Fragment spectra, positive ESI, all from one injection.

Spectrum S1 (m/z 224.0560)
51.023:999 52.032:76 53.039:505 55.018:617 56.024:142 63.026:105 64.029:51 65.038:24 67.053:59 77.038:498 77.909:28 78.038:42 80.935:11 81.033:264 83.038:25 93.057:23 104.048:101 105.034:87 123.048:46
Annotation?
Peaks explained: 104.048 C7H6N+, 81.033 C5H5O+, 77.038 C6H5+, 55.018 C3H3O+, 53.039 C4H5+, 51.023 C4H3+. C10H10NO5+; most likely C10H9NO5 as [M+H]+. No structure assigned. (p = 0.82). RT = 1.2 min

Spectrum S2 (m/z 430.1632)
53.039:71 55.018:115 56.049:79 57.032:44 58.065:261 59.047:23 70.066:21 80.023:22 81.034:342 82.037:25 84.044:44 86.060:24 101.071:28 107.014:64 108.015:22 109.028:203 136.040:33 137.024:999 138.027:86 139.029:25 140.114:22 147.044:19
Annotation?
Fragments with one fitting formula: 58.065 C3H8N+, 56.049 C3H6N+, 55.018 C3H3O+, 53.039 C4H5+. Formula candidates: C18H28N3O7S+ (95% of fragment height). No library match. RT = 1.2 min

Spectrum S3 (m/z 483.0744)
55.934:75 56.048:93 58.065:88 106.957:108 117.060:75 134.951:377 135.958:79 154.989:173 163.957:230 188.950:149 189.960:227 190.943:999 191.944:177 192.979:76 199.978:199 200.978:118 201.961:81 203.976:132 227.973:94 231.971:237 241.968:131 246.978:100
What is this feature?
Reads as inorganic or metal-containing ion. (p = 0.80). RT = 1.2 min

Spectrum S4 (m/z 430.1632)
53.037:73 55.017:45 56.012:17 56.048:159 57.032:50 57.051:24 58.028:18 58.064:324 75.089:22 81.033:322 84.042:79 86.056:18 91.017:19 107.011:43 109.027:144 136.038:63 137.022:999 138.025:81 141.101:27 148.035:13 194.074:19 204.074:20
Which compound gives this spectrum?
Fragments with one fitting formula: 58.064 C3H8N+, 57.032 C3H5O+, 56.048 C3H6N+. Formula candidates: C18H28N3O7S+ (88% of fragment height). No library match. RT = 1.2 min

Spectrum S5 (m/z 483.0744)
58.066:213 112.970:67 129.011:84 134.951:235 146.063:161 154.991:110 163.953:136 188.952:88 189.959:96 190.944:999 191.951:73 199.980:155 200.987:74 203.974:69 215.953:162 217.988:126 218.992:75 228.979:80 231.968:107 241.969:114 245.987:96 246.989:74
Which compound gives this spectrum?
Reads as inorganic or metal-containing ion. This scan alone may not settle the call. (p = 0.78). RT = 1.2 min

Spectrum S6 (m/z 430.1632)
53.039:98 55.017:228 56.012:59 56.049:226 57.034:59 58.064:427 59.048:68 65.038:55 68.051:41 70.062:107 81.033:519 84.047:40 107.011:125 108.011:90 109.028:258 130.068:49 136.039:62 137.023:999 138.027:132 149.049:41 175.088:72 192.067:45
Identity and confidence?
Fragments with one fitting formula: 59.048 C3H7O+, 58.064 C3H8N+, 57.034 C3H5O+, 56.049 C3H6N+, 56.012 C2H2NO+, 55.017 C3H3O+, 53.039 C4H5+. No confident formula. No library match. RT = 1.2 min

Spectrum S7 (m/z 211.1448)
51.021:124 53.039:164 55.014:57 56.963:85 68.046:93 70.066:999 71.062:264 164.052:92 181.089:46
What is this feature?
C11H19N2O2+; most likely C11H18N2O2 as [M+H]+. No structure assigned. This scan alone may not settle the call. (p = 0.75). RT = 1.2 min.
Ranked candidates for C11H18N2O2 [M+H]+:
- Cyclo(proline-leucine), CC(C)CC1NC(=O)C2CCCN2C1=O, p=0.11
- none of these, p=0.89

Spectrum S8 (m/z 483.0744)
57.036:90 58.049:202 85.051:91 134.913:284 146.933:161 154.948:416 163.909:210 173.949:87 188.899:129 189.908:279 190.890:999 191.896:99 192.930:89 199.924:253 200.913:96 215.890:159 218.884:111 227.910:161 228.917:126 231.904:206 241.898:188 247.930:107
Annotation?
Reads as inorganic or metal-containing ion. This scan alone may not settle the call. (p = 0.78). RT = 1.3 min

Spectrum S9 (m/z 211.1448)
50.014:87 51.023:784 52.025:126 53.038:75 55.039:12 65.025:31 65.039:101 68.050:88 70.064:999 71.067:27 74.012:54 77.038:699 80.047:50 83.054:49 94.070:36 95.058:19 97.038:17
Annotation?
Peaks explained: 77.038 C6H5+, 70.064 C4H8N+, 65.039 C5H5+, 51.023 C4H3+. Tentatively Cyclo(proline-leucine), CC(C)CC1NC(=O)C2CCCN2C1=O or a related isomer (C11H18N2O2, [M+H]+). (p = 0.51). RT = 1.2 min.
Ranked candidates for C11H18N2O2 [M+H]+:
- Cyclo(proline-leucine), CC(C)CC1NC(=O)C2CCCN2C1=O, p=0.51
- none of these, p=0.49

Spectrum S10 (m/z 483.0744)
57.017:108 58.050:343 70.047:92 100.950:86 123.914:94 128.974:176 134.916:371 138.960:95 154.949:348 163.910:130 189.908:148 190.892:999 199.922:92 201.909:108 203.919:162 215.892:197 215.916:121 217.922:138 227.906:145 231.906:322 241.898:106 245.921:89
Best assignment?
Reads as inorganic or metal-containing ion. (p = 0.80). RT = 1.3 min

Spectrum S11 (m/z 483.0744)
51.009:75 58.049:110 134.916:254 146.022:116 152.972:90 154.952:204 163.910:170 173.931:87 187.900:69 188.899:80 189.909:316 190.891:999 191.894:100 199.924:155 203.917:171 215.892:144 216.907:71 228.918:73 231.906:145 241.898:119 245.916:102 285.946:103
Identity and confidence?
Reads as inorganic or metal-containing ion. (p = 0.80). RT = 1.3 min

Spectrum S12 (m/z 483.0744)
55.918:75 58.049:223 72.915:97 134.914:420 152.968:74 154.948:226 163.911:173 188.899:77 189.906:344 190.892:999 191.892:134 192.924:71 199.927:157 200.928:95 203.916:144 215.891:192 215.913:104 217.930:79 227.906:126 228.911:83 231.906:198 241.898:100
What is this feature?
Reads as inorganic or metal-containing ion. (p = 0.80). RT = 1.3 min

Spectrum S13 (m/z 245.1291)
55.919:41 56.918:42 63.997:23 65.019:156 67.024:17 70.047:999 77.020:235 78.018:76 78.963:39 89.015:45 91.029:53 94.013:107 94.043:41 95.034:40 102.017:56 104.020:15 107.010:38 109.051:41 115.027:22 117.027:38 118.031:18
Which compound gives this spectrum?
Tentative composition C14H17N2O2+. This scan alone may not settle the call. Some main peaks are unassigned, so the spectrum may be mixed. RT = 1.2 min

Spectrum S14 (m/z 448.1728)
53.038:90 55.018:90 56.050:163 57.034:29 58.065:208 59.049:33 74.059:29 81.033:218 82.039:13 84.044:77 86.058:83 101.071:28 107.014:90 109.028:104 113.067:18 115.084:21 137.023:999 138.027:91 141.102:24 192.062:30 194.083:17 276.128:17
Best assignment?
Fragments with one fitting formula: 86.058 C4H8NO+, 58.065 C3H8N+, 56.050 C3H6N+, 55.018 C3H3O+. Formula candidates: C18H30N3O8S+ (95% of fragment height). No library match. RT = 1.1 min

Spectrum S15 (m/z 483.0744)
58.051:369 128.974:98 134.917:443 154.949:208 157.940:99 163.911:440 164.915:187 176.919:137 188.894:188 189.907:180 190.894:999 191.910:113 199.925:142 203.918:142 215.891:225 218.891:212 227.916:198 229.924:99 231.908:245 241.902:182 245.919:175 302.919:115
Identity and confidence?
Reads as inorganic or metal-containing ion. (p = 0.80). RT = 1.3 min

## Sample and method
Organism or sample type: Antarctic bacteria
MS platform: Agilent QTOF
Study: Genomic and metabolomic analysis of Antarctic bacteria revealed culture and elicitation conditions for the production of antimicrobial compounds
